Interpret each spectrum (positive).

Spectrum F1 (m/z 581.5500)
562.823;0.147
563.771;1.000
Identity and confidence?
Best ion formula, uncertain: C37H73O4+. This scan alone may not settle the call. tR 64.0 min.

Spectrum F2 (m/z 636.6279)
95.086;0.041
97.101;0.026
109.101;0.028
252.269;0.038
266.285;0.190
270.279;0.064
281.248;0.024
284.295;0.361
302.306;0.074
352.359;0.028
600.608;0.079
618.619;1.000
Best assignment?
Tentatively the lipid Cer 41:1;O2 (C41H81NO3, [M+H]+). Confidence 0.55. tR 64.1 min.
Peak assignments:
  618.619 C41H80NO2+
  600.608 C41H78NO+
  302.306 C18H40NO2+
  284.295 C18H38NO+
  270.279 C17H36NO+
  266.285 C18H36N+
  95.086 C7H11+

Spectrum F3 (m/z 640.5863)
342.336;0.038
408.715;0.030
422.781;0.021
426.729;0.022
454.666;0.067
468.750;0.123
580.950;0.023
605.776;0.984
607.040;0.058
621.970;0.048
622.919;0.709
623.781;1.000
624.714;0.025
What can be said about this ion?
Best ion formula, uncertain: C39H78NO5+. Some main peaks are unassigned, so the spectrum may be mixed. tR 64.1 min.

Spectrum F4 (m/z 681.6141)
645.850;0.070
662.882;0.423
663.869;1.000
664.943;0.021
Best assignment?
Likely inorganic or metal-containing ion. Confidence 0.80. tR 64.1 min.

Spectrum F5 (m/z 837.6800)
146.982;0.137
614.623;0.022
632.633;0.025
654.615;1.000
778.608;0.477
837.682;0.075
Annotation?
Probably SM 42:1;O2, C47H95N2O6P, as [M+Na]+. Confidence 0.83. tR 64.1 min.
Peak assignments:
  837.682 C47H95N2NaO6P+ precursor
  778.608 C44H86NNaO6P+
  146.982 C2H5NaO4P+

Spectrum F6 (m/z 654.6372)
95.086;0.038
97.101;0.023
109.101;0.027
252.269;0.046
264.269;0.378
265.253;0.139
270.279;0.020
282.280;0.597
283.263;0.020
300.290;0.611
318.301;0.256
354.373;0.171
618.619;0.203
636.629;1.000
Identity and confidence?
Probably Cer 41:0;O3, C41H83NO4, as [M+H]+. Confidence 0.78. tR 64.1 min.
Peak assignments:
  636.629 C41H82NO3+
  618.619 C41H80NO2+
  354.373 C23H48NO+
  318.301 C18H40NO3+
  300.290 C18H38NO2+
  282.280 C18H36NO+
  265.253 C18H33O+
  264.269 C18H34N+
  252.269 C17H34N+

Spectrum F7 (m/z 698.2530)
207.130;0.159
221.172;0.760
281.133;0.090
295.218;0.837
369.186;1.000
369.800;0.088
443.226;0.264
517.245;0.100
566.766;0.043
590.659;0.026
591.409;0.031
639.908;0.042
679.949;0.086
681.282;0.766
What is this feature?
Likely siloxane background ion. This scan alone may not settle the call. Confidence 0.93. tR 64.1 min.

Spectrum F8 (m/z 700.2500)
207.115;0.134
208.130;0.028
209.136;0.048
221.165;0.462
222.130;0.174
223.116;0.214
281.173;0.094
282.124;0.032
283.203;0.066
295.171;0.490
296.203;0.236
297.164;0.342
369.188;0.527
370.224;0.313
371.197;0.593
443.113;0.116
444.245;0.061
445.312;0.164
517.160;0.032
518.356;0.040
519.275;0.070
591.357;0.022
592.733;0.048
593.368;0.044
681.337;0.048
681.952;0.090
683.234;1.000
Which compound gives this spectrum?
Likely siloxane background ion. This scan alone may not settle the call. Confidence 0.93. tR 64.2 min.

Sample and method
Organism: Homo sapiens
Mass spectrometer: LTQ Orbitrap Velos
Material: primary human airway epithelial cells
Treatment: icMERS-CoV infection
Method: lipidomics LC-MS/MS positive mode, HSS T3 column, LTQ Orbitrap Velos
Time: 36 h
Study: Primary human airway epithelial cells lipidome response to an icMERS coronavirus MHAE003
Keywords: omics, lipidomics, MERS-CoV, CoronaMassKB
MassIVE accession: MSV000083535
